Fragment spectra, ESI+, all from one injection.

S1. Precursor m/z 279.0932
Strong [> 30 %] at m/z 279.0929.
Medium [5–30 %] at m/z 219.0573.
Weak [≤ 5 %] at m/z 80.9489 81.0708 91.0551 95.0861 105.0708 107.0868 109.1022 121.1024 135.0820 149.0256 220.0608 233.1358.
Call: Composition C18H16OP+; not identified further. This scan alone may not settle the call. Elutes at 4.1 min.

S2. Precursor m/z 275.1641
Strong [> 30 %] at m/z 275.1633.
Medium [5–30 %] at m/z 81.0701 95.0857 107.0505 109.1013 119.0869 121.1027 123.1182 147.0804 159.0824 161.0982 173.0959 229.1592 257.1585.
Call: Composition C17H23O3+; not identified further. This scan alone may not settle the call. Elutes at 4.0 min.

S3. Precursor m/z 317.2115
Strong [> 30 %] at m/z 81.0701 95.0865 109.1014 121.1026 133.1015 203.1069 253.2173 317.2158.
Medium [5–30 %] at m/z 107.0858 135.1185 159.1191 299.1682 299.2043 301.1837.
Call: Small ions: 133.1015 C10H13+, 109.1014 C8H13+, 107.0858 C8H11+, 81.0701 C6H9+. No formula scored well. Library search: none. Elutes at 4.1 min.

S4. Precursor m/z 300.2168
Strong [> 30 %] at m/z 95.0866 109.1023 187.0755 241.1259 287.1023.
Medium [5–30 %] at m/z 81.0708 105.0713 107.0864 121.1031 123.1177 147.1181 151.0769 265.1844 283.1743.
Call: Ion formula probably C16H30NO4+. Some main peaks are unassigned, so the spectrum may be mixed. Elutes at 4.2 min.

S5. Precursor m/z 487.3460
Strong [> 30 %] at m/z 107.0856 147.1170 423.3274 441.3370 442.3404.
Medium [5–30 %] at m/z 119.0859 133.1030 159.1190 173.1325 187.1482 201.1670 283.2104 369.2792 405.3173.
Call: Small ions: 173.1325 C13H17+, 147.1170 C11H15+, 119.0859 C9H11+, 107.0856 C8H11+. No formula scored well. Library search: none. Elutes at 4.0 min.

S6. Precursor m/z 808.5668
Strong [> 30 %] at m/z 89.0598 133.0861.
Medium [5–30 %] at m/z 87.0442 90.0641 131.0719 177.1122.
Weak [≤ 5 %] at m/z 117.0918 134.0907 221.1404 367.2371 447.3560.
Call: Ion formula probably C38H82NO16+. Likely class: Organooxygen compounds. Elutes at 4.1 min.
Possible structures for C38H78O16 [M+NH4]+ (probability): OCCOCCOCCOCCOCCOCCOCCOCCCCCCCCCCOCCOCCOCCOCCOCCOCCOCCO (in silico): 12%; CCCCCCCCOCCOCCOCCOCCOCCOCCOCCOCCOCCOCCOCCOCCOCCOCCOCCO: 11%; not listed: 77%
Assigned peaks: 87.0442: C4H7O2+; 89.0598: C4H9O2+; 133.0861: C6H13O3+; 177.1122: C8H17O4+

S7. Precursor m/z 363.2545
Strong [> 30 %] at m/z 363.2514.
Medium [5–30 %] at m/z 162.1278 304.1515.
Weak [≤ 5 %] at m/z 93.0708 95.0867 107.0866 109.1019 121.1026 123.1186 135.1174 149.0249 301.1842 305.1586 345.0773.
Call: Ion formula probably C22H35O4+. This scan alone may not settle the call. Elutes at 4.2 min.

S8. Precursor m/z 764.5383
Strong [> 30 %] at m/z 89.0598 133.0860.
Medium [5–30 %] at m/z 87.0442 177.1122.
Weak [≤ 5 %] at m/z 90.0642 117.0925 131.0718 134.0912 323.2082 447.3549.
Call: Ion formula probably C36H78NO15+. Likely class: Organooxygen compounds. Elutes at 4.0 min.
Possible structures for C36H74O15 [M+NH4]+ (probability): CCCCCCCCOCCOCCOCCOCCOCCOCCOCCOCCOCCOCCOCCOCCOCCOCCO: 43%; not listed: 57%
Assigned peaks: 87.0442: C4H7O2+; 89.0598: C4H9O2+; 133.0860: C6H13O3+; 177.1122: C8H17O4+

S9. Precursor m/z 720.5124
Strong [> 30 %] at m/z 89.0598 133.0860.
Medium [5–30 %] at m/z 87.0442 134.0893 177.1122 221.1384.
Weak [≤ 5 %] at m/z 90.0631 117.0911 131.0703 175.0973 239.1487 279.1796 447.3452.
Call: Small ions: 133.0860 C6H13O3+, 89.0598 C4H9O2+, 87.0442 C4H7O2+. Often a marker: 133.0860 (polyethylene glycol unit), 89.0598 (polyethylene glycol unit); isomers are possible. No formula scored well. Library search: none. Elutes at 4.0 min.

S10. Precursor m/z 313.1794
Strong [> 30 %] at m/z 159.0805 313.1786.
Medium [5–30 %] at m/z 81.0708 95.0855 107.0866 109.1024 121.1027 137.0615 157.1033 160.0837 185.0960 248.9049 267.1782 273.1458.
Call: Ion formula probably C20H25O3+. Elutes at 4.0 min.
Assigned peaks: 81.0708: C6H9+; 95.0855: C7H11+; 107.0866: C8H11+; 159.0805: C11H11O+; 185.0960: C13H13O+; 313.1786: C20H25O3+ (precursor)

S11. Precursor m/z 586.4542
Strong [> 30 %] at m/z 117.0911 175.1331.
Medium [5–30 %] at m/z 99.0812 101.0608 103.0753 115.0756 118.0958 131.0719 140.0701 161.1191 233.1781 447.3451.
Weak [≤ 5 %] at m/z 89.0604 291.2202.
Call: Likely formula C29H60O10 ([M+NH4]+, ion C29H64NO10+). Likely class: Organooxygen compounds. Elutes at 4.2 min.
Possible structures for C29H60O10 [M+NH4]+ (probability): CCOCC(C)OCC(C)OCC(C)OCC(C)OCC(C)OCC(C)OCC(C)OCC(C)OCC(C)O: 35%; CCOC(C)COC(C)COC(C)COC(C)COC(C)COC(C)COC(C)COC(C)COC(C)CO: 27%; not listed: 38%
Assigned peaks: 99.0812: C6H11O+; 101.0608: C5H9O2+; 103.0753: C5H11O2+; 115.0756: C6H11O2+; 117.0911: C6H13O2+; 175.1331: C9H19O3+; 233.1781: C15H23NO+•

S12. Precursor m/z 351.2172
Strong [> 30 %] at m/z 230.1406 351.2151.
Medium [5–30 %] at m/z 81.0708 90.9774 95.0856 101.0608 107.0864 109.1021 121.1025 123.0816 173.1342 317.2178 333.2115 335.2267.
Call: Composition C20H31O5+; not identified further. Elutes at 4.1 min.

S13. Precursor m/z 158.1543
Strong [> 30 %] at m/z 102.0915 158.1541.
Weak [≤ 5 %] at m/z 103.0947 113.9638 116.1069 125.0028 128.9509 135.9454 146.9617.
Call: Likely formula C9H19NO ([M+H]+, ion C9H20NO+). This scan alone may not settle the call. Elutes at 4.0 min.
Assigned peaks: 102.0915: C5H12NO+ loss of C4H8; 158.1541: C9H20NO+ (precursor)

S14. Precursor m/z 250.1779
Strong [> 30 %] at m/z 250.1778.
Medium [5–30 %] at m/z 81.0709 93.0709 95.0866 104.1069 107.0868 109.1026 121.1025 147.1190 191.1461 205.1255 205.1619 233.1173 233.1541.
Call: Composition C13H25NNaO2+; not identified further. Another ion of the same compound would help confirm this. Elutes at 4.1 min.

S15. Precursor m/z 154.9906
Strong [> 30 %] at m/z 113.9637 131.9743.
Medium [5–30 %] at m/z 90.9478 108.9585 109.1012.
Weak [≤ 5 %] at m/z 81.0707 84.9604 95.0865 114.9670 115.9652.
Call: Reads as iron adduct ion (FeC4H7N2O+). Elutes at 4.1 min.

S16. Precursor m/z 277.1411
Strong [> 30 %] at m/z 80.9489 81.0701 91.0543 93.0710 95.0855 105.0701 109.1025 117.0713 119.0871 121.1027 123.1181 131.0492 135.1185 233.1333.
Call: Small ions: 105.0701 C8H9+, 95.0855 C7H11+, 91.0543 C7H7+, 81.0701 C6H9+. Often a marker: 91.0543 (benzyl or tropylium); isomers are possible. No formula scored well. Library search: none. Elutes at 4.2 min.

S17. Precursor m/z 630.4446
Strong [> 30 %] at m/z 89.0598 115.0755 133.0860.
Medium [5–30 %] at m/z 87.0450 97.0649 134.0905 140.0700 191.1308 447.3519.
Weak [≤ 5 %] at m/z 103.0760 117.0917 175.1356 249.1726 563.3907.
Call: Small ions: 133.0860 C6H13O3+, 115.0755 C6H11O2+, 97.0649 C6H9O+, 89.0598 C4H9O2+. Often a marker: 133.0860 (polyethylene glycol unit), 89.0598 (polyethylene glycol unit); isomers are possible. No formula scored well. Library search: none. Elutes at 4.1 min.

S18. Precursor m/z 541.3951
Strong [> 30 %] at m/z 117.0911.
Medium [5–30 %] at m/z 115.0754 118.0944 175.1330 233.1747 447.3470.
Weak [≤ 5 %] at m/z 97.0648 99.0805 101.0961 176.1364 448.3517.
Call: [M+H]+ of C27H56O10; best candidate, uncertain: PPG (9), CC(O)COC(C)COC(C)COC(C)COC(C)COC(C)COC(C)COC(C)COC(C)CO. Likely class: Organooxygen compounds. Elutes at 4.2 min.
Possible structures for C27H56O10 [M+H]+ (probability): PPG (9), CC(O)COC(C)COC(C)COC(C)COC(C)COC(C)COC(C)COC(C)COC(C)CO: 67%; not listed: 33%
Assigned peaks: 99.0805: C6H11O+; 115.0754: C6H11O2+; 117.0911: C6H13O2+; 175.1330: C9H19O3+; 233.1747: C12H25O4+

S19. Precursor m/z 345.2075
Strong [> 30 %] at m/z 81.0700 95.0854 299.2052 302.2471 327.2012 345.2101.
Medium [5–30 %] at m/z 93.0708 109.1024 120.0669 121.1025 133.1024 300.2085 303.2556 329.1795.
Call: Small ions: 95.0854 C7H11+, 81.0700 C6H9+. No formula scored well. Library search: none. Elutes at 4.0 min.

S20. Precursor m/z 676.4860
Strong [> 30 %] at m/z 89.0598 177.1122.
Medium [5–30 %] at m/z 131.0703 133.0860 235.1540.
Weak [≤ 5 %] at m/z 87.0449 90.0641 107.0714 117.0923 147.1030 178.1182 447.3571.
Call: [M+NH4]+ of C32H66O13; best candidate, uncertain: CCCCCCCCOCCOCCOCCOCCOCCOCCOCCOCCOCCOCCOCCOCCO. Elutes at 4.0 min.
Possible structures for C32H66O13 [M+NH4]+ (probability): CCCCCCCCOCCOCCOCCOCCOCCOCCOCCOCCOCCOCCOCCOCCO: 68%; not listed: 32%
Assigned peaks: 87.0449: C4H7O2+; 89.0598: C4H9O2+; 131.0703: C6H11O3+; 133.0860: C6H13O3+; 177.1122: C8H17O4+; 235.1540: C11H23O5+

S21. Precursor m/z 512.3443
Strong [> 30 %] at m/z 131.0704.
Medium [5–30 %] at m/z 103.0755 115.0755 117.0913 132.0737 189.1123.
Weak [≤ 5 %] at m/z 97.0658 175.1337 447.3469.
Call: Ion formula probably C24H50NO10+. Elutes at 4.0 min.
Assigned peaks: 103.0755: C5H11O2+; 115.0755: C6H11O2+; 117.0913: C6H13O2+; 131.0704: C6H11O3+; 189.1123: C9H17O4+

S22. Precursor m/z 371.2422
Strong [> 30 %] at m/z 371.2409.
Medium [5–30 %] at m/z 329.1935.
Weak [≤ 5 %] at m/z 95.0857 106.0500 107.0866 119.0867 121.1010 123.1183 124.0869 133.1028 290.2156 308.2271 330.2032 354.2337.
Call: Ion formula probably C18H36NaO6+. Another ion of the same compound would help confirm this. Elutes at 4.1 min.
Assigned peaks: 95.0857: C7H11+; 121.1010: C9H13+; 329.1935: C15H30NaO6+ loss of C3H6; 371.2409: C18H36NaO6+ (precursor)

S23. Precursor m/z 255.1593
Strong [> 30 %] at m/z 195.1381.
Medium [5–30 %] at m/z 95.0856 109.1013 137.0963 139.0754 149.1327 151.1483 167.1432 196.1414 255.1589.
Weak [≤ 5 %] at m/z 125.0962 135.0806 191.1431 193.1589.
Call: Likely formula C14H22O4 ([M+H]+, ion C14H23O4+). Elutes at 4.2 min.
Assigned peaks: 95.0856: C7H11+; 109.1013: C8H13+; 137.0963: C9H13O+; 139.0754: C8H11O2+; 149.1327: C11H17+; 151.1483: C11H19+; 167.1432: C11H19O+ loss of C3H4O3; 191.1431: C13H19O+ loss of CH2O2 + H2O; 195.1381: C12H19O2+ loss of C2H4O2; 255.1589: C14H23O4+ (precursor)

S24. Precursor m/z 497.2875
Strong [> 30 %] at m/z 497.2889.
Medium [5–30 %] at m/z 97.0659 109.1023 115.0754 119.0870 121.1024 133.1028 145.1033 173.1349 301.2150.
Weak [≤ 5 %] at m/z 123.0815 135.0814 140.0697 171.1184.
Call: Ion formula probably C28H42NaO6+. Elutes at 4.1 min.

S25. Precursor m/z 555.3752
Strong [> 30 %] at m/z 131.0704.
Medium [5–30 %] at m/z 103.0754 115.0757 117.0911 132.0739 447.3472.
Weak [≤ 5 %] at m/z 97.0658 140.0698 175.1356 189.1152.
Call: Likely formula C27H54O11 ([M+H]+, ion C27H55O11+). Elutes at 4.2 min.
Possible structures for C27H54O11 [M+H]+ (probability): CC(O)COC(C)COC(C)COC(C)COC(C)COC(C)COC(C)COC(C)COC(C)C(=O)O (in silico): 14%; CC(O)COC(C)COC(C)COC(C)C(=O)OC(C)COC(C)COC(C)COC(C)COC(C)CO: 8%; CC(O)COC(C)COC(C)COC(C)COC(C)COC(C)COC(C)COC(C)COCCC(=O)O: 7%; not listed: 71%
Assigned peaks: 103.0754: C5H11O2+; 115.0757: C6H11O2+; 117.0911: C6H13O2+; 131.0704: C6H11O3+

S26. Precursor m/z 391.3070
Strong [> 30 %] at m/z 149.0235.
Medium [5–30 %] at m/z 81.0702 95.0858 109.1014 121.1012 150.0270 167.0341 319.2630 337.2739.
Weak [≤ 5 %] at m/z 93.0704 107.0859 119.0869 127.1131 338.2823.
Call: Small ions: 121.1012 C9H13+, 109.1014 C8H13+, 95.0858 C7H11+, 81.0702 C6H9+. No formula scored well. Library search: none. Elutes at 4.1 min.

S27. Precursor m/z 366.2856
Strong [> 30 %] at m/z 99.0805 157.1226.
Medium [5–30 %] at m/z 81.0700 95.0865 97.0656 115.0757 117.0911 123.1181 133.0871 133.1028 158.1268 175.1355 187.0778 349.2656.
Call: Likely formula C18H36O6 ([M+NH4]+, ion C18H40NO6+). Elutes at 4.1 min.
Possible structures for C18H36O6 [M+NH4]+ (probability): CC1COC(C)COC(C)COC(C)COC(C)COC(C)CO1: 7%; 1,5,9,13,17,21-hexaoxacyclotetracosane, C1COCCCOCCCOCCCOCCCOCCCOC1: 4%; C=CCOCC(C)OCC(C)OCC(C)OCC(C)OCC(C)O: 4%; not listed: 85%
Assigned peaks: 81.0700: C6H9+; 95.0865: C7H11+; 97.0656: C6H9O+; 99.0805: C6H11O+; 115.0757: C6H11O2+; 117.0911: C6H13O2+; 157.1226: C9H17O2+

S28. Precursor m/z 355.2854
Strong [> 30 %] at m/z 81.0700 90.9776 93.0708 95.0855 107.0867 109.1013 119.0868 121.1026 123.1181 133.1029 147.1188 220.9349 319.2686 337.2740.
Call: Composition C21H39O4+; not identified further. Elutes at 4.1 min.

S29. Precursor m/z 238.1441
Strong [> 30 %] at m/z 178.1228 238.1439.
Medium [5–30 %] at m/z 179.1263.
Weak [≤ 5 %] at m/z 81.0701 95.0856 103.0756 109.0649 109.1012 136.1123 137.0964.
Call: Likely formula C13H19NO3 ([M+H]+, ion C13H20NO3+). Elutes at 4.1 min.
Assigned peaks: 109.0649: C7H9O+; 136.1123: C9H14N+; 178.1228: C11H16NO+ loss of C2H4O2; 238.1439: C13H20NO3+ (precursor)

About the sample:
Organism: Zea mays with Bacillus subtilis
Acquired on: Q-Exactive
Preparation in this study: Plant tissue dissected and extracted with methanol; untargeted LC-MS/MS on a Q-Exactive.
Treatment: Bacillus subtilis inoculation
Extract: methanol
Material: corn plant tissue
Title: Corn-Bacillus Interaction V
